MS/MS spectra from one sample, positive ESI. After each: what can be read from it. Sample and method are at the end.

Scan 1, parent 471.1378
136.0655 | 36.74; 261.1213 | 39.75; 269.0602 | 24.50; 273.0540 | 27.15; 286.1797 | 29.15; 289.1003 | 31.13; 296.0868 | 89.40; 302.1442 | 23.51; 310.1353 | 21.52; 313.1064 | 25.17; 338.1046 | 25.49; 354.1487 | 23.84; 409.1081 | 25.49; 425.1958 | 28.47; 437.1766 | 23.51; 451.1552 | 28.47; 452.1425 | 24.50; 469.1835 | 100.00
Ion formula probably C23H23N2O9+. This scan alone may not settle the call. Eluted at 599 s.

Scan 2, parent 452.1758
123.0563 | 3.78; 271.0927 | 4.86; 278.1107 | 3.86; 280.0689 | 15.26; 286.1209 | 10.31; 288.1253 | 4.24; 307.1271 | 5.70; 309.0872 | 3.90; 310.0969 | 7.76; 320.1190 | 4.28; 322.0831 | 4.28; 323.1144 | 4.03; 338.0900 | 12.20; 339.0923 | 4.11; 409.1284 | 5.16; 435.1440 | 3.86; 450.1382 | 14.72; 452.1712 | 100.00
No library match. No confident formula. Precursor loses NH3 to 435.1440. Eluted at 599 s.

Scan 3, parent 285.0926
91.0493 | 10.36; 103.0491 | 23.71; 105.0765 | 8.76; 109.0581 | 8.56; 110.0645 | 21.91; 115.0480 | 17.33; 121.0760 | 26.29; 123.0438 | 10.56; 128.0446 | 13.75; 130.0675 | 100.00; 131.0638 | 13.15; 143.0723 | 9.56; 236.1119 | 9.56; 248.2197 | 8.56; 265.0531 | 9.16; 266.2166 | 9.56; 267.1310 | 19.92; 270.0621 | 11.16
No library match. No confident formula. By mass alone: 123.0438 C7H7O2+, 103.0491 C3H7N2O2+. Eluted at 600 s.

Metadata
Organism or sample type: Bacteria (unidentified marine isolate)
MS platform: micrOTOF-Q II
Study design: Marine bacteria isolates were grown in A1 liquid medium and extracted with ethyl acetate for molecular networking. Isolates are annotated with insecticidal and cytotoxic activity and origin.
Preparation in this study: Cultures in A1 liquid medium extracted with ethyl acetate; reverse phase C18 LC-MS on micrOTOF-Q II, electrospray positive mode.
Medium: A1 liquid medium
Method: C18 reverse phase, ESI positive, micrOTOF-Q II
Extract: ethyl acetate
Insecticidal activity class: C
Setting: cnidarian-associated
Material: bacterial culture extract
Project: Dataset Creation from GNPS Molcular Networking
